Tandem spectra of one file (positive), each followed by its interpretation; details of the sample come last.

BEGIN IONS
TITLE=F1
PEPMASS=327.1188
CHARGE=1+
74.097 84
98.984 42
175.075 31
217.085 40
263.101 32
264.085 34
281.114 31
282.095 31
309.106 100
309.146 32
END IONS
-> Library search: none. Formula: undetermined. Losses from the precursor: CH2O2 to 281.114. It comes off at 1.5 min.

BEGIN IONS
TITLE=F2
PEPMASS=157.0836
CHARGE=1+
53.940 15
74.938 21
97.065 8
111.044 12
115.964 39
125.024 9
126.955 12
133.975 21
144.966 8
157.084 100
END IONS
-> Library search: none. Formula: undetermined. Fragments with one fitting formula: 111.044 C6H7O2+. It comes off at 1.4 min.

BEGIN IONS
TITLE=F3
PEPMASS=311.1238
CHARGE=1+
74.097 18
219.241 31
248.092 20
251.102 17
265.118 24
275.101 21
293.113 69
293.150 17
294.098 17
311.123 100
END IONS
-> Best ion formula, uncertain: C14H19N2O6+. Estimated probability 0.89. It comes off at 1.5 min.
Assigned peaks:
  311.123: precursor
  294.098: C14H16NO6+
  293.113: C14H17N2O5+
  265.118: C13H17N2O4+
  248.092: C13H14NO4+
  74.097: C4H12N+

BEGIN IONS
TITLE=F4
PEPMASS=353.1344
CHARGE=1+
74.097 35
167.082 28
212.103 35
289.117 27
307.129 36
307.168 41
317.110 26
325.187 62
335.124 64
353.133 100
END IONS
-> Best ion formula, uncertain: C16H21N2O7+. Estimated probability 0.54. It comes off at 1.5 min.
Assigned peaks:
  353.133: precursor
  335.124: C16H19N2O6+
  307.129: C15H19N2O5+
  289.117: C12H19NO7+•
  167.082: C8H11N2O2+
  74.097: C4H12N+

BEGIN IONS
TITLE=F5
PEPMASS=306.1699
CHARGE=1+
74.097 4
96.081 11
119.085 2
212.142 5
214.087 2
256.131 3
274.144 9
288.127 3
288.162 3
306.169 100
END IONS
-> Best ion formula, uncertain: C17H24NO4+. This scan alone may not settle the call. Estimated probability 0.85. It comes off at 1.5 min.
Assigned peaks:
  306.169: precursor
  274.144: C16H20NO3+
  119.085: C9H11+
  96.081: C6H10N+
  74.097: C4H12N+

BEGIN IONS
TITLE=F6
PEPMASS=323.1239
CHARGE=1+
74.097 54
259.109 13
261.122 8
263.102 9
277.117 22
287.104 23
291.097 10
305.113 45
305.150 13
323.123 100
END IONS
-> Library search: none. Formula: undetermined. Losses from the precursor: 2 H2O to 287.104, CH2O2 + H2O to 259.109. Fragments with one fitting formula: 74.097 C4H12N+. It comes off at 1.4 min.

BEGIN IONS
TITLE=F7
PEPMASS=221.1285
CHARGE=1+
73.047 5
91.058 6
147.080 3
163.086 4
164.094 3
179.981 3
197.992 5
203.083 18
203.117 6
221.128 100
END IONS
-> Best ion formula, uncertain: C12H17N2O2+. It comes off at 1.5 min.

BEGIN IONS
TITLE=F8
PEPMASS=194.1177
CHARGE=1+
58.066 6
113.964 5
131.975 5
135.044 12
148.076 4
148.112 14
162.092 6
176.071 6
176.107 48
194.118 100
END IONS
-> C11H16NO2+; most likely C11H15NO2 as [M+H]+. No structure assigned. Estimated probability 0.89. It comes off at 1.4 min.
Assigned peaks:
  194.118: precursor
  176.107: C11H14NO+
  162.092: C10H12NO+
  148.112: C10H14N+
  148.076: C9H10NO+
  135.044: C8H7O2+
  58.066: C3H8N+

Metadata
Source given for the study: environmental samples
Mass spectrometer: Q Exactive
Material: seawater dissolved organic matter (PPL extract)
Method: LC-MS/MS positive mode, Q Exactive
Setting: shipboard incubation experiment
Study: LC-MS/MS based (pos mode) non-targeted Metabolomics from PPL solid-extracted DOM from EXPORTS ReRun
Keywords: dom, EXPORTS, Marine Metabolomics
Repository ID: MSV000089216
